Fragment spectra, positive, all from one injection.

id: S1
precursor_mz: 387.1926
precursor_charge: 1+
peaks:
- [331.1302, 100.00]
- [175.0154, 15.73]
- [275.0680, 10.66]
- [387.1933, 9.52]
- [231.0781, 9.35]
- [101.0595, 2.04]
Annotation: Losses from the precursor: C4H8 to 331.1302. Formula candidates: C19H32O6P+ 0.50. RT 272 s.

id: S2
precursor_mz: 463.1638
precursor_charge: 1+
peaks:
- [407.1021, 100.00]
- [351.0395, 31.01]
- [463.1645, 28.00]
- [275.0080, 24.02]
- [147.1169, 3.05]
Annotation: Losses from the precursor: C4H8 to 407.1021. Formula candidates: C21H27N4O6S+ 0.29. RT 256 s.

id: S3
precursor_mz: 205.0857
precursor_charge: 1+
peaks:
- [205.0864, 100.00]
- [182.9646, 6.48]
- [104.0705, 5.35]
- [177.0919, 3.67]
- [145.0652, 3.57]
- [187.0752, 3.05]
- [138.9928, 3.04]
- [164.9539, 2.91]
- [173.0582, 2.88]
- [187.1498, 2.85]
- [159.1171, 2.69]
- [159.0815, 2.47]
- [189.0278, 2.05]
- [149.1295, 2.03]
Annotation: Best ion formula, uncertain: C12H13O3+. RT 278 s.

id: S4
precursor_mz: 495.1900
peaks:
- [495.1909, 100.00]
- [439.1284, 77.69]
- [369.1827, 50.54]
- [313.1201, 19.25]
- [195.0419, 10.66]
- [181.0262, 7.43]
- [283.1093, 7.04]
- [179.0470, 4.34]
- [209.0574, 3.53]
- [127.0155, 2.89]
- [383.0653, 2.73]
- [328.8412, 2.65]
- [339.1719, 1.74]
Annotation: Losses from the precursor: C4H8 to 439.1284. Formula candidates: C21H37O9P2+ 0.75. If right, neutral C21H36O9P2, [M+H]+. Assuming C21H37O9P2+: fragments: 439.1284 C17H29O9P2+, 369.1827 C19H30O5P+, 313.1201 C15H22O5P+, 283.1093 C14H20O4P+, 209.0574 C7H14O5P+, 195.0419 C6H12O5P+, 181.0262 C5H10O5P+, 179.0470 C6H12O4P+. RT 244 s.

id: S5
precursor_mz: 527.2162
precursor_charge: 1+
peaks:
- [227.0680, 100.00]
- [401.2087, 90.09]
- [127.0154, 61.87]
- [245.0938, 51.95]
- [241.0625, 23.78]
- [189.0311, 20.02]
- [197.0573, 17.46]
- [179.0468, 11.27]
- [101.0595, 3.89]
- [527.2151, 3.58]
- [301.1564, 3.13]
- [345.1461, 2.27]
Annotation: Likely formula C22H40O10P2 ([M+H]+, ion C22H41O10P2+). (p = 0.81). RT 268 s.
Peak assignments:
- 527.2151 C22H41O10P2+ precursor
- 401.2087 C20H34O6P+ loss of C2H7O4P
- 245.0938 C11H18O4P+
- 241.0625 C11H14O4P+
- 227.0680 C7H16O6P+
- 197.0573 C6H14O5P+
- 189.0311 C7H10O4P+
- 179.0468 C6H12O4P+
- 127.0154 C2H8O4P+
Ranked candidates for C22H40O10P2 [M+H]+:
- COP(=O)(OC)OCC(CO)(CO)COP(=O)(OC)Oc1ccc(C(C)(C)C)cc1C(C)(C)C (in silico) 14%
- not listed 86%

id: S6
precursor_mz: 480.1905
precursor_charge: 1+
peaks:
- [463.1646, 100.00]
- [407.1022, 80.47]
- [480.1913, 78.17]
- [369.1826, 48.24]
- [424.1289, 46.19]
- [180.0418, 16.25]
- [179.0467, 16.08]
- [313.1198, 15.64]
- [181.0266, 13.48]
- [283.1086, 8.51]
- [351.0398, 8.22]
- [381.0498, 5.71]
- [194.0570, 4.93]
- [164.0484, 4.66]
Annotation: Losses from the precursor: NH3 to 463.1646, C4H8 to 424.1289. RT 261 s.

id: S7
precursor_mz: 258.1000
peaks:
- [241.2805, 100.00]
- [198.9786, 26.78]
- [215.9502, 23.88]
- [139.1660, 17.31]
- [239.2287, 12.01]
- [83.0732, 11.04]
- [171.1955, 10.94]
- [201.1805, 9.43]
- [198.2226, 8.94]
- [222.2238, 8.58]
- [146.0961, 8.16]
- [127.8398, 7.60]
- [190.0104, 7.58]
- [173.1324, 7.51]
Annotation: Fragments with one fitting formula: 146.0961 C10H12N+. RT 286 s.

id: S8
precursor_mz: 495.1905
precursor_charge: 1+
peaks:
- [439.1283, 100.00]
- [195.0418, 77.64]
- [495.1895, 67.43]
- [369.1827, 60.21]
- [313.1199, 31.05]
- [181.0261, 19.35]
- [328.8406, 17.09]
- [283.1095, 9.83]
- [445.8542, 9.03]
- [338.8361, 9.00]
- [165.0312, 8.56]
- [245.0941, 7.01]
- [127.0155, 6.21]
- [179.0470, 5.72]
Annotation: Losses from the precursor: C4H8 to 439.1283. Formula candidates: C21H37O9P2+ 0.38. RT 284 s.

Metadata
Source: Homo sapiens
Acquired on: LTQ Velos ETD
Preparation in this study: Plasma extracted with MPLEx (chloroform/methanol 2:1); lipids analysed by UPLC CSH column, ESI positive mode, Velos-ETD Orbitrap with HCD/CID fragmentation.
Method: LC-MS/MS lipidomics, positive mode
Material: blood plasma
Clinical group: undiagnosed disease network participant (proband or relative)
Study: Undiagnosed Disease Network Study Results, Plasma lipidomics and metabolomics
